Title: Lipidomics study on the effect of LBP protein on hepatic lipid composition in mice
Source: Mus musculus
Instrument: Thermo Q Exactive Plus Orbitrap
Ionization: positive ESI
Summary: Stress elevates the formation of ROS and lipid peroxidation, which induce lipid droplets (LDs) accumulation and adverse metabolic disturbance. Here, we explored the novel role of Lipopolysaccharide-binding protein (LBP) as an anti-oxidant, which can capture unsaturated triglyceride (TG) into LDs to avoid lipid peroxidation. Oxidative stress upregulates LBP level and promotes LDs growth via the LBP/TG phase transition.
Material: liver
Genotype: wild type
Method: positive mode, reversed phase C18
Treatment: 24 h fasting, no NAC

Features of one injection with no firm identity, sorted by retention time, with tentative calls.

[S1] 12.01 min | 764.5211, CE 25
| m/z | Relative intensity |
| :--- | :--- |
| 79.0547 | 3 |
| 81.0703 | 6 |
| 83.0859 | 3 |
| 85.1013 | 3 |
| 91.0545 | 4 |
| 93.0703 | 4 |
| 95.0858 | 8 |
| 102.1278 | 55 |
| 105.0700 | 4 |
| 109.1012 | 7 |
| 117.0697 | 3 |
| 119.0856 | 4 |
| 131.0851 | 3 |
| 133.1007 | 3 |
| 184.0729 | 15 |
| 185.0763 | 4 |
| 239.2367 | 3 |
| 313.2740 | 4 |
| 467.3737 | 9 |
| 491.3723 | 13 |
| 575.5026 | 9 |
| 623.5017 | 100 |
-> Peaks explained: 491.3723 C30H51O5+, 467.3737 C28H51O5+, 184.0729 C5H15NO4P+, 102.1278 C6H16N+. The ion is C43H75NO8P+.

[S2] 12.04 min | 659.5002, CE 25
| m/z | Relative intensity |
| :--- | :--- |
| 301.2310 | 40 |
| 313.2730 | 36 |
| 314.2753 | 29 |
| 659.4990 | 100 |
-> Best ion formula, uncertain: C37H72O7P+. A better scan would help confirm this.

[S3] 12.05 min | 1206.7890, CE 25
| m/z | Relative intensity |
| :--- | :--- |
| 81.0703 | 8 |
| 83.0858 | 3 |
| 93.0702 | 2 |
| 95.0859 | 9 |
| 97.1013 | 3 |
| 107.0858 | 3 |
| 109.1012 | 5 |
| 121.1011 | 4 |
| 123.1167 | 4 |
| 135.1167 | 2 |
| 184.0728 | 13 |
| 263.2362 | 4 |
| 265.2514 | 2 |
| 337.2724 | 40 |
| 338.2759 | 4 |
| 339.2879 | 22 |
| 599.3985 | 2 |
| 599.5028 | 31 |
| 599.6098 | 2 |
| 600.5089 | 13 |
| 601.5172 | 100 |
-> Best ion formula, uncertain: C63H118NO16P2+. This ion alone may not settle the call. Some main peaks are unassigned, so the spectrum may be mixed.

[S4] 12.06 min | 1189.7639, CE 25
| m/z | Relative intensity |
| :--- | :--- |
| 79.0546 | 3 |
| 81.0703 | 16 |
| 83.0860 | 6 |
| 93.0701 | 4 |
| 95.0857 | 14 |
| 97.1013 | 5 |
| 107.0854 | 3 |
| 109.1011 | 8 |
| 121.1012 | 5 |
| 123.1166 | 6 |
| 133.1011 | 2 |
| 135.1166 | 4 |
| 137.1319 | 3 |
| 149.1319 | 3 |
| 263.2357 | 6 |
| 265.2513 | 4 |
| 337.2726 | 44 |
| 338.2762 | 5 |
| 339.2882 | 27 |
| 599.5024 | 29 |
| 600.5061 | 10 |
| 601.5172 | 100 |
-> By mass alone: 109.1011 C8H13+, 95.0857 C7H11+, 81.0703 C6H9+.

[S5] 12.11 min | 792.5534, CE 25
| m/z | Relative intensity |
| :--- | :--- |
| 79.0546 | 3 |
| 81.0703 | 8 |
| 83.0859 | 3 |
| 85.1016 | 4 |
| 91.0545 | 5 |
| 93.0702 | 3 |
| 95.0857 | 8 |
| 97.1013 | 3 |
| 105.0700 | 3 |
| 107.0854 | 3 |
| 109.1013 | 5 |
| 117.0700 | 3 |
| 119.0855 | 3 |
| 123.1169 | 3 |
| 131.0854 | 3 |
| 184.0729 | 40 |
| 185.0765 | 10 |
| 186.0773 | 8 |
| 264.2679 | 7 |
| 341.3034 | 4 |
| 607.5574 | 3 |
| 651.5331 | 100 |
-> Main product ions: 264.2679 C18H34N+, 184.0729 C5H15NO4P+, 95.0857 C7H11+, 81.0703 C6H9+. The ion is C45H79NO8P+.

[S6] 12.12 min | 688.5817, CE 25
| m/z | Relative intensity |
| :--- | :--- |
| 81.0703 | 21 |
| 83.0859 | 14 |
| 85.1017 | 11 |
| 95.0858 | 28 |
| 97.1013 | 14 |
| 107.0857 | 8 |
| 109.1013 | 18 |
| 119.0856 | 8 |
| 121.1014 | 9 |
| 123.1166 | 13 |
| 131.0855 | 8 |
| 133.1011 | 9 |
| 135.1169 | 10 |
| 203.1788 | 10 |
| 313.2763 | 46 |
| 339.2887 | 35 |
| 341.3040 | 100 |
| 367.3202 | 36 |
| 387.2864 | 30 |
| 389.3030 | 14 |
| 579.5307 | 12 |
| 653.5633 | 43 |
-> Main product ions: 367.3202 C23H43O3+, 341.3040 C21H41O3+, 339.2887 C21H39O3+, 95.0858 C7H11+. Best ion formula, uncertain: C43H78NO5+. Likely class: Glycerolipids. (p = 0.80)

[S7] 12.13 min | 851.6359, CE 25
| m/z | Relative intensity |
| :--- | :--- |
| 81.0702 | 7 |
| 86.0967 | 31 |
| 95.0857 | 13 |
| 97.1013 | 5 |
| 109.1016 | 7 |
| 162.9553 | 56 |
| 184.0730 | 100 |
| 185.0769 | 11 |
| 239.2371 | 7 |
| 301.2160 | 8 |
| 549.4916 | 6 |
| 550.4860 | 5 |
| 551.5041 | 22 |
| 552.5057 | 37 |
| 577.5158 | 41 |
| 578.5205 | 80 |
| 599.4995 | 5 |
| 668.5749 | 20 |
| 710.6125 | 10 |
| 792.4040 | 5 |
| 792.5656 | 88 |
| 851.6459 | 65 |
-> Mass differences fit C3H9N to 792.5656. The ion is C49H89NO8P+. The selected precursor is its M+1 isotope peak. (p = 0.90)

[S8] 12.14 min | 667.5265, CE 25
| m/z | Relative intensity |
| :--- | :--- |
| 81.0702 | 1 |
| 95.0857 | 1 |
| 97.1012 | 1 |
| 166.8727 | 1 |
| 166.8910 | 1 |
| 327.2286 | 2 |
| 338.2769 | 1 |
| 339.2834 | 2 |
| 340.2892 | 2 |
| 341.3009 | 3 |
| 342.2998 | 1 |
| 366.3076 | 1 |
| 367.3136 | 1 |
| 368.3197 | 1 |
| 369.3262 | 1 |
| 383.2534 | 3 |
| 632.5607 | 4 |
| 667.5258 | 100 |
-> The ion is C41H72NaO5+. A better scan would help confirm this.

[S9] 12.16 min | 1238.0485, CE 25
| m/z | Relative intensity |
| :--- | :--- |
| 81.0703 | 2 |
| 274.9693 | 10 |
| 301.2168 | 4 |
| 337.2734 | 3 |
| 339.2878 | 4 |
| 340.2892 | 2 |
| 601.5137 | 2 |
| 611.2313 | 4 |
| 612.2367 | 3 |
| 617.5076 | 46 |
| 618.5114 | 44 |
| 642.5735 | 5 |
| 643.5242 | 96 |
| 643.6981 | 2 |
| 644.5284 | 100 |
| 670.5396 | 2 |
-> Best ion formula, uncertain: C78H141O10+. This ion alone may not settle the call. Some main peaks are unassigned, so the spectrum may be mixed.

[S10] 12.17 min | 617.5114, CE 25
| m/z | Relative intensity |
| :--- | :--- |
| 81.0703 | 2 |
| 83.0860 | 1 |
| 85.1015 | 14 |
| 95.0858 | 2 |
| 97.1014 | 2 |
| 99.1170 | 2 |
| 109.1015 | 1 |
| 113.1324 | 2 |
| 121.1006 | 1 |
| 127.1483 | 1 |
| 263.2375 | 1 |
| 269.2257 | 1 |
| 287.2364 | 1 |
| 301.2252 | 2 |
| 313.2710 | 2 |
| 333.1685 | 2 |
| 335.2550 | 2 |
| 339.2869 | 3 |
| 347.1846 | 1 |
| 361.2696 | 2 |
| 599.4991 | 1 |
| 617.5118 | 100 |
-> Fragments: 339.2869 C19H40NaO3+, 97.1014 C7H13+, 95.0858 C7H11+, 85.1015 C6H13+. Likely formula C37H70O5 ([M+Na]+, ion C37H70NaO5+). (p = 0.76)

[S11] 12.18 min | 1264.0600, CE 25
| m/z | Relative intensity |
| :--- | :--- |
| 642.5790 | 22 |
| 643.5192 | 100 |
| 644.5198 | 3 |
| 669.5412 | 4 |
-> The ion is C78H144NaO10+. This ion alone may not settle the call. Some main peaks are unassigned, so the spectrum may be mixed.

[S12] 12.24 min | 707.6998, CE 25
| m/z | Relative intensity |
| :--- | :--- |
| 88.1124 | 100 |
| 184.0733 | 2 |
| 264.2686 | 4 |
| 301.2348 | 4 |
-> By mass alone: 88.1124 C5H14N+. Ranked ion formulas (unconfirmed): C45H91N2O3+ (score 0.40, explains 45%).

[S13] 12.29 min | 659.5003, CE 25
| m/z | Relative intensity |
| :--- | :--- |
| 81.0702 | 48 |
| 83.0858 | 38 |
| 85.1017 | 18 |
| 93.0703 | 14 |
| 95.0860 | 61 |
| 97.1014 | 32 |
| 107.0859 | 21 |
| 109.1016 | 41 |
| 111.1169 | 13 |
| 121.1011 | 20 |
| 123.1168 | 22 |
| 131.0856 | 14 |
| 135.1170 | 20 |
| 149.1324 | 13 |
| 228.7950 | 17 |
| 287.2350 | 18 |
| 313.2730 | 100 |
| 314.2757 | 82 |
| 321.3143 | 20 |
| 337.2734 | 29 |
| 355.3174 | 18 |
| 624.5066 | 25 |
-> Best ion formula, uncertain: C39H72KO5+.

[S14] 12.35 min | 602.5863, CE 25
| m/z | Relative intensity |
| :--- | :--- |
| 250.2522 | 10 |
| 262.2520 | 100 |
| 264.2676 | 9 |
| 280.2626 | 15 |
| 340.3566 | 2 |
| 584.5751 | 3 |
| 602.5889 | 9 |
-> The ion is C40H76NO2+.

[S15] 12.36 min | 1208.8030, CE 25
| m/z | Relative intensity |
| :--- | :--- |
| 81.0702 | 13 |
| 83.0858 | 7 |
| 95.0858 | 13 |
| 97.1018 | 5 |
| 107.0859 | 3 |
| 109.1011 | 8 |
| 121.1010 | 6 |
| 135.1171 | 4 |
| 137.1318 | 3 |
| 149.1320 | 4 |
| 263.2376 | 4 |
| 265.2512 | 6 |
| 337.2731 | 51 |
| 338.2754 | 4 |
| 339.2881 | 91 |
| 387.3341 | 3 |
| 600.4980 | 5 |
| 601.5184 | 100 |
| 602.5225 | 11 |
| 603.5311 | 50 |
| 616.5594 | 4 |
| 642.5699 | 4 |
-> Best ion formula, uncertain: C63H120NO16P2+.

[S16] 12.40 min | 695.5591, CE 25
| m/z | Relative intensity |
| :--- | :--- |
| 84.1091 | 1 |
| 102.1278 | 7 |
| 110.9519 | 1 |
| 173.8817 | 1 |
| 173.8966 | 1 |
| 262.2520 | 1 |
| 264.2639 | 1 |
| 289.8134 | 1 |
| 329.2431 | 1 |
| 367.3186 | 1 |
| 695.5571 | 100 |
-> Best ion formula, uncertain: C43H76NaO5+. This ion alone may not settle the call.

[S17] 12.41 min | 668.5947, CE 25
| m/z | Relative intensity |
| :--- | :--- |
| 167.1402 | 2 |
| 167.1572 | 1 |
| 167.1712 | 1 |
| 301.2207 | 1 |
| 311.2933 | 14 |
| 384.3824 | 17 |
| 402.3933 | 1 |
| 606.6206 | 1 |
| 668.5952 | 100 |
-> The ion is C42H79NNaO3+. This ion alone may not settle the call.

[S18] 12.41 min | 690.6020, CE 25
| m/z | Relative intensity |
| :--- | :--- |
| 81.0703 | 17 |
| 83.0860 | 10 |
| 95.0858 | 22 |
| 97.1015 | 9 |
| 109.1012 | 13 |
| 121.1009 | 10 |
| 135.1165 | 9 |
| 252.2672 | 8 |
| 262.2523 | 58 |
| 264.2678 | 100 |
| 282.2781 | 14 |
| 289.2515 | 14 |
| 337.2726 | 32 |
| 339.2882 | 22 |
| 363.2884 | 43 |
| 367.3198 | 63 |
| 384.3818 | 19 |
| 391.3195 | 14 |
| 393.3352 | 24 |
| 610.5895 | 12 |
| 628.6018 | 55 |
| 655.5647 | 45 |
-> Main product ions: 628.6018 C42H78NO2+, 367.3198 C23H43O3+, 264.2678 C18H34N+, 262.2523 C18H32N+. Best ion formula, uncertain: C43H80NO5+. (p = 0.86)

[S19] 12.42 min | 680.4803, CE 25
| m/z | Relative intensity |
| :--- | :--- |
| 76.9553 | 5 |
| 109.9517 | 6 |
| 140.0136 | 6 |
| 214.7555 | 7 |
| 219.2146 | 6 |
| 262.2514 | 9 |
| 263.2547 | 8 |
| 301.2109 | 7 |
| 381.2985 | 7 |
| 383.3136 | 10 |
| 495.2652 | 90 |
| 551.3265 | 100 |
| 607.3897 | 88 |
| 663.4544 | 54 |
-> Mass differences fit NH3 to 663.4544. Best ion formula, uncertain: C42H67NO4P+. This ion alone may not settle the call. (p = 0.89)

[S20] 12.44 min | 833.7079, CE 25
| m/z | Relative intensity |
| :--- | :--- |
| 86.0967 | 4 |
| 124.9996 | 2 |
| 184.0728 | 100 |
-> Main product ions: 184.0728 C5H15NO4P+, 86.0967 C5H12N+. Likely the lipid SM 42:0;O3 (C47H97N2O7P, [M+H]+). (p = 0.86)

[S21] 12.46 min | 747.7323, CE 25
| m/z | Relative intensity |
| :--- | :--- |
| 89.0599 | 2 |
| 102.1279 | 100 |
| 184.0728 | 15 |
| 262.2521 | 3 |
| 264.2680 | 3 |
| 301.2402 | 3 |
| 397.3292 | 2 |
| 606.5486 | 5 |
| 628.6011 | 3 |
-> By mass alone: 102.1279 C6H16N+. Ranked ion formulas (unconfirmed): C48H95N2O3+ (score 0.72, explains 56%). The first would be C48H94N2O3 as [M+H]+.

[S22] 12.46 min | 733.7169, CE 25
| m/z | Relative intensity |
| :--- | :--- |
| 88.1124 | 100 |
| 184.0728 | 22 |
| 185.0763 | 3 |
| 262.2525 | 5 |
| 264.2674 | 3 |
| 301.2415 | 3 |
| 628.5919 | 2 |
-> Ranked ion formulas (unconfirmed): C47H93N2O3+ (score 0.52, explains 56%). The first would be C47H92N2O3 as [M+H]+. If C47H93N2O3+: assigned ions: 262.2525 C18H32N+, 88.1124 C5H14N+.
